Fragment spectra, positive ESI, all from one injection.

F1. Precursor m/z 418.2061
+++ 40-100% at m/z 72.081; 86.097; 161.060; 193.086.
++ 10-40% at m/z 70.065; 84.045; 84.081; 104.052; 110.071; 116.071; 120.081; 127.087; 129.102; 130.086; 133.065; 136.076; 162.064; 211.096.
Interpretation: Composition C19H32NO9+; not identified further. Likely class: Organooxygen compounds. A better scan would help confirm this. Retention time: 1.7 min.
Fragment ions: 133.065: C9H9O+; 161.060: C10H9O2+; 193.086: C11H13O3+; 211.096: C11H15O4+

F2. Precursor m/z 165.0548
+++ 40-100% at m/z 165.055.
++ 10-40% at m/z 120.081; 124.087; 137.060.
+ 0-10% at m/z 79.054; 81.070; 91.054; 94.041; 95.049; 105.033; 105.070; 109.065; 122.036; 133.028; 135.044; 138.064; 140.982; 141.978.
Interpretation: Neutral losses: CO to 137.060, CH4O to 133.028, C2H4O2 to 105.033, C3H2O3 to 79.054. By mass alone: 109.065 C7H9O+, 105.070 C8H9+, 95.049 C6H7O+, 91.054 C7H7+, 79.054 C6H7+. No formula scored well. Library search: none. Retention time: 1.7 min.

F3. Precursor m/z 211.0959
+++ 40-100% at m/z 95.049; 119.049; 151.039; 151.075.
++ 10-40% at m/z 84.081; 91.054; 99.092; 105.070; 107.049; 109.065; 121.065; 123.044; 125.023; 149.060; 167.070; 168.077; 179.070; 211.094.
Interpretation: Neutral losses: CH4O to 179.070, C2H4O2 to 151.075. By mass alone: 168.077 C7H10N3O2+, 125.023 C6H5O3+, 123.044 C7H7O2+, 105.070 C8H9+, 99.092 C5H11N2+, 95.049 C6H7O+, 91.054 C7H7+. No formula scored well. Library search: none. Retention time: 1.7 min.

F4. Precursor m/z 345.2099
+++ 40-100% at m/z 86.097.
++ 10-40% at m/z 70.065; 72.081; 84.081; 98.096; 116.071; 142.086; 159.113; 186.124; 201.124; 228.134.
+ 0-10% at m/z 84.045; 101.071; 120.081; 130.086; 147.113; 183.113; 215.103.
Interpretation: By mass alone: 159.113 C7H15N2O2+, 147.113 C6H15N2O2+, 120.081 C8H10N+, 116.071 C5H10NO2+, 101.071 C4H9N2O+, 98.096 C6H12N+, 86.097 C5H12N+, 84.081 C5H10N+, 84.045 C4H6NO+, 72.081 C4H10N+, 70.065 C4H8N+. No formula scored well. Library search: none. Retention time: 1.8 min.

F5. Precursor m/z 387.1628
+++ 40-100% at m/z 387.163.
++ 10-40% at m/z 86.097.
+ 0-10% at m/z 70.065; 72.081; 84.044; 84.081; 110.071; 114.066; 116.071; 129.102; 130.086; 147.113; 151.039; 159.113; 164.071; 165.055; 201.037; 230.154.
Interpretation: By mass alone: 147.113 C6H15N2O2+, 130.086 C6H12NO2+, 116.071 C5H10NO2+, 114.066 C4H8N3O+, 110.071 C5H8N3+, 86.097 C5H12N+, 84.081 C5H10N+, 84.044 C4H6NO+, 72.081 C4H10N+, 70.065 C4H8N+. Tentative formulas, best first: C14H23N6O7+ (100% of fragment height). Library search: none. Retention time: 1.8 min.

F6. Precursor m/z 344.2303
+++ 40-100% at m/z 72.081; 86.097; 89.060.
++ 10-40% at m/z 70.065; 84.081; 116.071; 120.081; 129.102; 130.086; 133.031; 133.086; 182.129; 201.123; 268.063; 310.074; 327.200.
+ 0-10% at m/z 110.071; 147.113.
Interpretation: Tentative composition C14H34NO8+. Retention time: 1.8 min.
Fragment ions: 89.060: C4H9O2+; 133.086: C6H13O3+; 327.200: C14H31O8+ (loss of NH3)

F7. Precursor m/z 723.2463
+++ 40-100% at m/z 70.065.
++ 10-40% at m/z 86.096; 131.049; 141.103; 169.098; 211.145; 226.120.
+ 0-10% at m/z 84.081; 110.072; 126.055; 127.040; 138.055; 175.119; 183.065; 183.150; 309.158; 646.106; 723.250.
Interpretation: By mass alone: 141.103 C7H13N2O+, 138.055 C7H8NO2+, 127.040 C6H7O3+, 126.055 C6H8NO2+, 86.096 C5H12N+, 84.081 C5H10N+, 70.065 C4H8N+. No formula scored well. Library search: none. Retention time: 1.9 min.

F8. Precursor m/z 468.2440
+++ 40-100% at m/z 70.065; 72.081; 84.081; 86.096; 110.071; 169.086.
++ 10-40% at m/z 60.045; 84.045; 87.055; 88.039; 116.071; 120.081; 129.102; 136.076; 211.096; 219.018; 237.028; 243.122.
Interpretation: Tentative composition C21H34N5O7+. The call may need more than this one scan. Retention time: 1.9 min.
Fragment ions: 60.045: C2H6NO+; 70.065: C4H8N+; 72.081: C4H10N+; 84.045: C4H6NO+; 84.081: C5H10N+; 86.096: C5H12N+; 87.055: C3H7N2O+; 88.039: C3H6NO2+; 110.071: C5H8N3+; 116.071: C5H10NO2+; 120.081: C8H10N+; 129.102: C6H13N2O+; 136.076: C8H10NO+; 169.086: C9H13O3+; 211.096: C11H15O4+; 243.122: C12H19O5+

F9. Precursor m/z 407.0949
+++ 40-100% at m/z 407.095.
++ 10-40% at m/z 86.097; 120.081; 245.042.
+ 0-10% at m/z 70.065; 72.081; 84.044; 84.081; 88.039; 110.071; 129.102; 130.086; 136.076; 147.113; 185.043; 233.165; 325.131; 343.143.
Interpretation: Neutral losses: C6H10O5 to 245.042. By mass alone: 147.113 C6H15N2O2+, 130.086 C6H12NO2+, 129.102 C6H13N2O+, 120.081 C8H10N+, 88.039 C3H6NO2+, 86.097 C5H12N+, 84.081 C5H10N+, 84.044 C4H6NO+, 72.081 C4H10N+, 70.065 C4H8N+. No formula scored well. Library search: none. Retention time: 1.9 min.

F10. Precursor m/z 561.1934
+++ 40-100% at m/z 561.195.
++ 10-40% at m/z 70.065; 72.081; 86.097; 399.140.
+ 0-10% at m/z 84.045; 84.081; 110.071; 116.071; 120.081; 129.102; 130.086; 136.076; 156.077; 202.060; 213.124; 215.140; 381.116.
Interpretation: Neutral losses: C6H10O5 to 399.140. By mass alone: 156.077 C6H10N3O2+, 136.076 C8H10NO+, 120.081 C8H10N+, 116.071 C5H10NO2+, 110.071 C5H8N3+, 86.097 C5H12N+, 84.081 C5H10N+, 84.045 C4H6NO+, 72.081 C4H10N+, 70.065 C4H8N+. No formula scored well. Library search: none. Retention time: 2.0 min.

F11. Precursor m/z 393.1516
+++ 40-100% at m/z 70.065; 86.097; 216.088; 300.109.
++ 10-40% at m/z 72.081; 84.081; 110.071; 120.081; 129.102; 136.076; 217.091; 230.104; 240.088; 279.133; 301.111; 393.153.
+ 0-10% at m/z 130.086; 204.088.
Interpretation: Tentatively COC(=O)NC(C(=O)OC)C(O)Cc1c(C)nc2n(C)c3nc[nH]c3c(=O)n12 (C16H20N6O6, [M+H]+). Retention time: 2.0 min.
Candidates for C16H20N6O6 [M+H]+, with the chance of each: COC(=O)NC(C(=O)OC)C(O)Cc1c(C)nc2n(C)c3nc[nH]c3c(=O)n12 0.52; other 0.48
Fragment ions: 70.065: C4H8N+; 72.081: C4H10N+; 84.081: C5H10N+; 86.097: C5H12N+; 110.071: C5H8N3+; 120.081: C8H10N+; 129.102: C6H13N2O+; 130.086: C6H12NO2+; 136.076: C8H10NO+; 204.088: C9H10N5O+; 216.088: C10H10N5O+; 230.104: C11H12N5O+; 240.088: C12H10N5O+; 279.133: C14H19N2O4+; 300.109: C14H14N5O3+ (loss of C2H7NO3); 393.153: C16H21N6O6+ (precursor)

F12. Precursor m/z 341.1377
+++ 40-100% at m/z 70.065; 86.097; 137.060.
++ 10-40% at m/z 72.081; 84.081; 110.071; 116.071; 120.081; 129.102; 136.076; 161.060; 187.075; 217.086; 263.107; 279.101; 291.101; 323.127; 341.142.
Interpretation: Neutral losses: H2O to 323.127. By mass alone: 136.076 C8H10NO+, 120.081 C8H10N+, 116.071 C5H10NO2+, 86.097 C5H12N+, 84.081 C5H10N+, 72.081 C4H10N+, 70.065 C4H8N+. No formula scored well. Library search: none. Retention time: 2.0 min.

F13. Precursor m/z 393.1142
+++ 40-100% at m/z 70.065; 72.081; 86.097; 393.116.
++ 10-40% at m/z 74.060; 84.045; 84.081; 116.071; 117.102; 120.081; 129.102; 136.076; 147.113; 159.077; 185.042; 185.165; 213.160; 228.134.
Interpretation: Tentative formulas, best first: C14H21N2O11+ (93% of fragment height); C15H25N2O6S2+ (97% of fragment height). Top candidate: [M+H]+ of C14H20N2O11. If C14H21N2O11+: assigned ions: 159.077 C6H11N2O3+, 147.113 C6H15N2O2+, 136.076 C8H10NO+, 129.102 C6H13N2O+, 120.081 C8H10N+, 117.102 C5H13N2O+, 116.071 C5H10NO2+, 86.097 C5H12N+, 84.081 C5H10N+, 84.045 C4H6NO+, 74.060 C3H8NO+, 72.081 C4H10N+, 70.065 C4H8N+. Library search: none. Retention time: 2.0 min.

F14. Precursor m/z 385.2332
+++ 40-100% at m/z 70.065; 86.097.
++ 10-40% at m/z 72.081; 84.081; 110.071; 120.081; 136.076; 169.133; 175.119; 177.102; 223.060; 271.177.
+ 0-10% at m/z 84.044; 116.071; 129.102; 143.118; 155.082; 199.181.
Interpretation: By mass alone: 155.082 C7H11N2O2+, 143.118 C7H15N2O+, 120.081 C8H10N+, 116.071 C5H10NO2+, 86.097 C5H12N+, 84.081 C5H10N+, 84.044 C4H6NO+, 72.081 C4H10N+, 70.065 C4H8N+. Tentative formulas, best first: C19H33N2O6+ (87% of fragment height). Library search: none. Retention time: 2.0 min.

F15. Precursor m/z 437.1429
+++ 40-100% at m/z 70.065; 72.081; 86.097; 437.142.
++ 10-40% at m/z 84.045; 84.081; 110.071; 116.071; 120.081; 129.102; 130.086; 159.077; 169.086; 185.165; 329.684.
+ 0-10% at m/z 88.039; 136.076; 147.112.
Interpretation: By mass alone: 147.112 C6H15N2O2+, 136.076 C8H10NO+, 130.086 C6H12NO2+, 129.102 C6H13N2O+, 120.081 C8H10N+, 116.071 C5H10NO2+, 88.039 C3H6NO2+, 86.097 C5H12N+, 84.081 C5H10N+, 84.045 C4H6NO+, 72.081 C4H10N+, 70.065 C4H8N+. Tentative formulas, best first: C15H26N4O9P+ (92% of fragment height). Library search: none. Retention time: 2.0 min.

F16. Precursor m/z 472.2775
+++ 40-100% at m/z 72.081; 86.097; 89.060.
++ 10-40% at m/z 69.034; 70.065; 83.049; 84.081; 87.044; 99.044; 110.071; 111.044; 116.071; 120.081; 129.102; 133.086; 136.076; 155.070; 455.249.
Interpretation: Tentative composition C20H42NO11+. A better scan would help confirm this. Retention time: 2.1 min.
Fragment ions: 69.034: C4H5O+; 83.049: C5H7O+; 87.044: C4H7O2+; 89.060: C4H9O2+; 99.044: C5H7O2+; 111.044: C6H7O2+; 133.086: C6H13O3+; 155.070: C8H11O3+; 455.249: C20H39O11+ (loss of NH3)

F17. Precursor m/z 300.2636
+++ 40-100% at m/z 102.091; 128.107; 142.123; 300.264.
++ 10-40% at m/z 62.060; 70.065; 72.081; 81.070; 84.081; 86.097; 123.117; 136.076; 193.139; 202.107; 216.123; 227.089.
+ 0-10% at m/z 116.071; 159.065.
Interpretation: Tentative formulas, best first: C16H34N3O2+ (77% of fragment height). Top candidate: [M+H]+ of C16H33N3O2. If C16H34N3O2+: main product ions: 142.123 C8H16NO+, 136.076 C8H10NO+, 128.107 C7H14NO+, 123.117 C9H15+, 116.071 C5H10NO2+, 102.091 C5H12NO+, 86.097 C5H12N+, 84.081 C5H10N+, 81.070 C6H9+, 72.081 C4H10N+, 70.065 C4H8N+, 62.060 C2H8NO+. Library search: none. Retention time: 2.1 min.

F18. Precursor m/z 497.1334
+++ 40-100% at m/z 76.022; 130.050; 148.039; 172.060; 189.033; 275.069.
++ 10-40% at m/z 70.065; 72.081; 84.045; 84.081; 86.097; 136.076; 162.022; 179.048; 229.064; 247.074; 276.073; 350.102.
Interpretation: Ion C20H25N4O9S+, likely [M+H]+ of C20H24N4O9S; structure open. Retention time: 2.2 min.
Candidates for C20H24N4O9S [M+H]+, with the chance of each: CC(=O)NC(CCC(=O)NC(CSC(=O)c1ccccc1NC=O)C(=O)NCC(=O)O)C(=O)O (in silico) 0.17; other 0.83
Fragment ions: 70.065: C4H8N+; 72.081: C4H10N+; 76.022: C2H6NS+; 84.045: C4H6NO+; 84.081: C5H10N+; 86.097: C5H12N+; 130.050: C5H8NO3+; 136.076: C8H10NO+; 148.039: C8H6NO2+; 162.022: C5H8NO3S+; 172.060: C7H10NO4+; 350.102: C12H20N3O7S+

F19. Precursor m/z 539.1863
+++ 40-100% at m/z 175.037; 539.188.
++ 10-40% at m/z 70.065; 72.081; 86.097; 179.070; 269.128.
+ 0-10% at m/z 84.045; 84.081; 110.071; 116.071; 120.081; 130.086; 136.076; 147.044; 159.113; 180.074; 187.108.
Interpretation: By mass alone: 136.076 C8H10NO+, 130.086 C6H12NO2+, 120.081 C8H10N+, 116.071 C5H10NO2+, 110.071 C5H8N3+, 86.097 C5H12N+, 84.081 C5H10N+, 84.045 C4H6NO+, 72.081 C4H10N+, 70.065 C4H8N+. No formula scored well. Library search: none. Retention time: 2.2 min.

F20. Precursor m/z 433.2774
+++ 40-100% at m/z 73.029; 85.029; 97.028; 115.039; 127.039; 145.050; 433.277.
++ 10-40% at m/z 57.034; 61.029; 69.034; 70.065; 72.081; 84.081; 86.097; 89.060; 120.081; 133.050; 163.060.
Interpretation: By mass alone: 127.039 C6H7O3+, 120.081 C8H10N+, 115.039 C5H7O3+, 97.028 C5H5O2+, 89.060 C4H9O2+, 86.097 C5H12N+, 85.029 C4H5O2+, 84.081 C5H10N+, 73.029 C3H5O2+, 72.081 C4H10N+, 70.065 C4H8N+, 69.034 C4H5O+, 61.029 C2H5O2+, 57.034 C3H5O+. No formula scored well. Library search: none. Retention time: 2.2 min.

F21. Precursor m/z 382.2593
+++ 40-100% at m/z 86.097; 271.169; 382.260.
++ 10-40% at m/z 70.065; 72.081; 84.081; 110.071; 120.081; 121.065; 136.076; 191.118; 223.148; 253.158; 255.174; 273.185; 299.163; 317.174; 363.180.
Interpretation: Ion C21H36NO5+, likely [M+H]+ of C21H35NO5; structure open. A better scan would help confirm this. Retention time: 2.2 min.
Fragment ions: 70.065: C4H8N+; 72.081: C4H10N+; 84.081: C5H10N+; 86.097: C5H12N+; 120.081: C8H10N+; 121.065: C8H9O+; 136.076: C8H10NO+; 253.158: C18H21O+; 255.174: C18H23O+; 271.169: C18H23O2+; 273.185: C18H25O2+; 382.260: C21H36NO5+ (precursor)

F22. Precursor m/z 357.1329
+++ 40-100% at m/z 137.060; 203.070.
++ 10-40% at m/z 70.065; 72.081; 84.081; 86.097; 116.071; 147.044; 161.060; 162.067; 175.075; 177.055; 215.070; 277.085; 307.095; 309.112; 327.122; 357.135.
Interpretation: Neutral losses: CH2O to 327.122. By mass alone: 116.071 C5H10NO2+, 86.097 C5H12N+, 84.081 C5H10N+, 72.081 C4H10N+, 70.065 C4H8N+. No formula scored well. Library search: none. Retention time: 2.2 min.

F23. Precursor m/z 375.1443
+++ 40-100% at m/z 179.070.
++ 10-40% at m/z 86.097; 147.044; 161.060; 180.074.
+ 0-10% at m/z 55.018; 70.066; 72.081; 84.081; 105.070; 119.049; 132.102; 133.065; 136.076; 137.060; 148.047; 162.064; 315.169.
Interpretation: By mass alone: 86.097 C5H12N+, 84.081 C5H10N+, 55.018 C3H3O+. No formula scored well. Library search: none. Retention time: 2.2 min.

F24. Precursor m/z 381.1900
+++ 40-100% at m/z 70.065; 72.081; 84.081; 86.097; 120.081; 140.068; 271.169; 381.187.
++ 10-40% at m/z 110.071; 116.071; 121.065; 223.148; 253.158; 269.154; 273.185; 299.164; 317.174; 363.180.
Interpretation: Neutral losses: H2O to 363.180, CH2O2 + H2O to 317.174. By mass alone: 120.081 C8H10N+, 116.071 C5H10NO2+, 86.097 C5H12N+, 84.081 C5H10N+, 72.081 C4H10N+, 70.065 C4H8N+. No formula scored well. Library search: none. Retention time: 2.3 min.

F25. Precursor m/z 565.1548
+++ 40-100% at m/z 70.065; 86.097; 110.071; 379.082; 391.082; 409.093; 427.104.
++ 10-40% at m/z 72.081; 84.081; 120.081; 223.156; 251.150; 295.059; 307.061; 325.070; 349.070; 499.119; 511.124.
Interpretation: Neutral losses: 3 H2O to 511.124. By mass alone: 120.081 C8H10N+, 86.097 C5H12N+, 84.081 C5H10N+, 72.081 C4H10N+, 70.065 C4H8N+. No formula scored well. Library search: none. Retention time: 2.3 min.

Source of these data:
Species: Mus musculus
Acquired on: Q Exactive
Study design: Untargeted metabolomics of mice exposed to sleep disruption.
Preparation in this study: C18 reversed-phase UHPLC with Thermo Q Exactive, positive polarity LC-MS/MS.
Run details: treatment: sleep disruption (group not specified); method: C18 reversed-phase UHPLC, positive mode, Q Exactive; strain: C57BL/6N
Title: ONR MouseStudy
